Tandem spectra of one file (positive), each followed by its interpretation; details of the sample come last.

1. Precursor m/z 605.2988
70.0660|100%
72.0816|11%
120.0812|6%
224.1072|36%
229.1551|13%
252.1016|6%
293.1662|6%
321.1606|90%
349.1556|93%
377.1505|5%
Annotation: Best ion formula, uncertain: C33H41N4O7+. This spectrum alone may not be enough to confirm it. Estimated probability 0.75. RT = 13.2 min.
Assigned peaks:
- m/z 70.0660 C4H8N+
- m/z 72.0816 C4H10N+
- m/z 120.0812 C8H10N+
- m/z 224.1072 C15H14NO+
- m/z 229.1551 C11H21N2O3+
- m/z 293.1662 C19H21N2O+
- m/z 321.1606 C20H21N2O2+
- m/z 349.1556 C21H21N2O3+
- m/z 377.1505 C22H21N2O4+

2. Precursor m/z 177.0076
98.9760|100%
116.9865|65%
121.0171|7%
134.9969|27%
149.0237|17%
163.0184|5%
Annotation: Probably not a sample metabolite as such: calcium adduct ion, CaC4H9O5+. Estimated probability 0.91. RT = 13.2 min

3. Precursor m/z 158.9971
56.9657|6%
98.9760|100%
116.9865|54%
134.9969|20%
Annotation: Reads as inorganic or metal-containing ion. Estimated probability 0.80. RT = 13.3 min

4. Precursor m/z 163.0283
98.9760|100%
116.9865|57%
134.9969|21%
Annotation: Reads as inorganic or metal-containing ion. Estimated probability 0.80. RT = 13.3 min

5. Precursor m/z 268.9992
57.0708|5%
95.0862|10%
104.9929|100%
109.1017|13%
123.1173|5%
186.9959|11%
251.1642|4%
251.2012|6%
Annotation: Probably not a sample metabolite as such: salt cluster ion, C6H9O6Na4+. Estimated probability 0.97. RT = 13.3 min

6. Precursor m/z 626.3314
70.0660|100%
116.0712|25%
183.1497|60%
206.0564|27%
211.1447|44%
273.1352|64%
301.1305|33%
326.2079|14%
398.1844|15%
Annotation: C31H44N7O7+; most likely C31H43N7O7 as [M+H]+. No structure assigned. Estimated probability 0.83. RT = 13.3 min.
Assigned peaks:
- m/z 70.0660 C4H8N+
- m/z 116.0712 C5H10NO2+
- m/z 183.1497 C10H19N2O+
- m/z 206.0564 C9H8N3O3+
- m/z 211.1447 C11H19N2O2+
- m/z 301.1305 C15H17N4O3+
- m/z 326.2079 C16H28N3O4+
- m/z 398.1844 C20H24N5O4+

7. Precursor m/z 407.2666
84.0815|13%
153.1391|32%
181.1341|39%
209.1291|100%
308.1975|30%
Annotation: C21H35N4O4+; most likely C21H34N4O4 as [M+H]+. No structure assigned. Class: Carboxylic acids and derivatives. Estimated probability 0.90. RT = 13.4 min.
Assigned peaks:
- m/z 84.0815 C5H10N+
- m/z 153.1391 C9H17N2+
- m/z 181.1341 C10H17N2O+
- m/z 209.1291 C11H17N2O2+ loss of C10H18N2O2
- m/z 308.1975 C16H26N3O3+ loss of C5H9NO

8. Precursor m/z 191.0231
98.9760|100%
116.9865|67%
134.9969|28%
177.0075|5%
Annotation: Probably not a sample metabolite as such: calcium adduct ion, CaC5H11O5+. Estimated probability 0.88. RT = 13.4 min

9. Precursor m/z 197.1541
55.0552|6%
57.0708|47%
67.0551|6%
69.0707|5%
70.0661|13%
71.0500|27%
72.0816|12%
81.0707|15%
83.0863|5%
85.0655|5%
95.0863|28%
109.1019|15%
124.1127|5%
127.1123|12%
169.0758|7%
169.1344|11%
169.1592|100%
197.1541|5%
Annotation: Losses from the precursor: CO to 169.1592. Low-mass fragments fit 169.1592 C11H21O+, 169.1344 C9H17N2O+, 127.1123 C8H15O+, 124.1127 C8H14N+, 109.1019 C8H13+, 95.0863 C7H11+, 83.0863 C6H11+. No formula scored well. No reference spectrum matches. RT = 13.4 min

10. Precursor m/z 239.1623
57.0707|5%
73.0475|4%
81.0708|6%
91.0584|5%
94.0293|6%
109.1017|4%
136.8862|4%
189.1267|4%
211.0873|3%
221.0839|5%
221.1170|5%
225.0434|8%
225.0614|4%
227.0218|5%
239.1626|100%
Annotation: Reads as siloxane background ion. Estimated probability 0.95. RT = 13.5 min

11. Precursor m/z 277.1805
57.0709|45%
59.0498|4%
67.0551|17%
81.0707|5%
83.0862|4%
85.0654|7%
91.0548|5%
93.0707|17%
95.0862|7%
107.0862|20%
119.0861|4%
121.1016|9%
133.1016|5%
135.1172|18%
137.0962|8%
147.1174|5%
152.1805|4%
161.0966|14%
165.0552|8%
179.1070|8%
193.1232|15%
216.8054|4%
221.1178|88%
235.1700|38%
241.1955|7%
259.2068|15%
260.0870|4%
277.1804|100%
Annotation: C17H25O3+; most likely C17H24O3 as [M+H]+. No structure assigned. Estimated probability 0.73. RT = 13.5 min.
Chance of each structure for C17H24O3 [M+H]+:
- 7% 1-(3,5-ditert-butyl-4-hydroxyphenyl)propane-1,2-dione, CC(=O)C(=O)c1cc(C(C)(C)C)c(O)c(C(C)(C)C)c1
- 4% (2,6-ditert-butyl-4-formylphenyl) acetate, CC(=O)Oc1c(C(C)(C)C)cc(C=O)cc1C(C)(C)C
- 3% 3,5-Di-tert-butyl-4-hydroxycinnamic acid, (E)-, CC(C)(C)c1cc(C=CC(=O)O)cc(C(C)(C)C)c1O
- 86% something else
Assigned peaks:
- m/z 57.0709 C4H9+
- m/z 59.0498 C3H7O+
- m/z 67.0551 C5H7+
- m/z 81.0707 C6H9+ loss of C11H16O3
- m/z 83.0862 C6H11+ loss of C11H14O3
- m/z 85.0654 C5H9O+ loss of C12H16O2
- m/z 91.0548 C7H7+ loss of C10H18O3
- m/z 93.0707 C7H9+ loss of C10H16O3
- m/z 95.0862 C7H11+ loss of C10H14O3
- m/z 107.0862 C8H11+ loss of C9H14O3
- m/z 119.0861 C9H11+ loss of C8H14O3
- m/z 121.1016 C9H13+ loss of C8H12O3
- m/z 133.1016 C10H13+ loss of C7H12O3
- m/z 135.1172 C10H15+ loss of C7H10O3
- m/z 137.0962 C9H13O+ loss of C8H12O2
- m/z 147.1174 C11H15+ loss of C6H10O3
- m/z 161.0966 C11H13O+ loss of C6H12O2
- m/z 165.0552 C9H9O3+ loss of C8H16
- m/z 179.1070 C11H15O2+ loss of C6H10O
- m/z 193.1232 C12H17O2+ loss of C5H8O
- m/z 221.1178 C13H17O3+ loss of C4H8
- m/z 235.1700 C15H23O2+ loss of C2H2O
- m/z 277.1804 C17H25O3+ precursor

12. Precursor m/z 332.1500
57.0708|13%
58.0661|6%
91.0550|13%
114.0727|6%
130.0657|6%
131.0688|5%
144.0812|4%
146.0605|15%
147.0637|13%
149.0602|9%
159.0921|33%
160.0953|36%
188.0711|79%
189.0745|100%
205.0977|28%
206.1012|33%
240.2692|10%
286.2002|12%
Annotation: The ion is C18H22NO5+. A better scan would help confirm this. RT = 13.6 min

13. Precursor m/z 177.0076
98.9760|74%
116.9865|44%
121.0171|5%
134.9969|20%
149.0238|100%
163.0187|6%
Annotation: Probably not a sample metabolite as such: calcium adduct ion, CaC4H9O5+. Estimated probability 0.91. RT = 13.6 min

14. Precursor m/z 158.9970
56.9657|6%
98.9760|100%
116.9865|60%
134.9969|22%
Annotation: Reads as inorganic or metal-containing ion. Estimated probability 0.80. RT = 13.6 min

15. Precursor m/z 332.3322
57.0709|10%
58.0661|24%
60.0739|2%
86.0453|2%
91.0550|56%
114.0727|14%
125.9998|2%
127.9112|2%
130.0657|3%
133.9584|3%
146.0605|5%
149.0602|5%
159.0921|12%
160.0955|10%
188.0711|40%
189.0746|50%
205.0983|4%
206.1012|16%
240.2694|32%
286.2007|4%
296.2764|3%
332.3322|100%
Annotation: [M]+ of C23H42N; probably Benzyl-dimethyl-tetradecylammonium, CCCCCCCCCCCCCC[N+](C)(C)Cc1ccccc1 or a near isomer. RT = 13.6 min

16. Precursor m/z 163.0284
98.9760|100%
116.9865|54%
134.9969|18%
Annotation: Reads as inorganic or metal-containing ion. Estimated probability 0.80. RT = 13.6 min

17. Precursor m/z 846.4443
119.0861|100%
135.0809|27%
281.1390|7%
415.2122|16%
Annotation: Low-mass fragments fit 135.0809 C9H11O+, 119.0861 C9H11+. No formula scored well. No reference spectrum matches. RT = 13.6 min

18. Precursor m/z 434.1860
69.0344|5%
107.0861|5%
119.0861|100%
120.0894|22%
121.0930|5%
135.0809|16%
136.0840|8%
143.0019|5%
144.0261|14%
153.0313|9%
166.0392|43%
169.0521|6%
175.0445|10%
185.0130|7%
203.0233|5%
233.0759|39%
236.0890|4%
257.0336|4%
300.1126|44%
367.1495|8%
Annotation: Low-mass fragments fit 135.0809 C9H11O+, 119.0861 C9H11+, 107.0861 C8H11+. No formula scored well. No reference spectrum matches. RT = 13.7 min

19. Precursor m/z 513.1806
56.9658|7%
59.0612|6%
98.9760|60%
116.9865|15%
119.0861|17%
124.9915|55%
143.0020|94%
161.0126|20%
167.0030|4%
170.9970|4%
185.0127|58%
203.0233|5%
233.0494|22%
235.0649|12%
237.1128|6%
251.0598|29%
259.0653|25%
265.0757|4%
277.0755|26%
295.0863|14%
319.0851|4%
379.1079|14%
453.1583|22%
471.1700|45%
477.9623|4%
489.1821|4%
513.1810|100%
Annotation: Losses from the precursor: C2H2O to 471.1700. Low-mass fragments fit 119.0861 C9H11+. No formula scored well. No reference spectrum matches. RT = 13.7 min

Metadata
Species: Bacillus simplex
Acquired on: Q Exactive
Preparation in this study: Strains cultured, extracted and analyzed by LC-MS/MS on a Q Exactive.
Strain: TAGEM15-70-B13
Study: Tiny Earth JGI strains Batch 1
Repository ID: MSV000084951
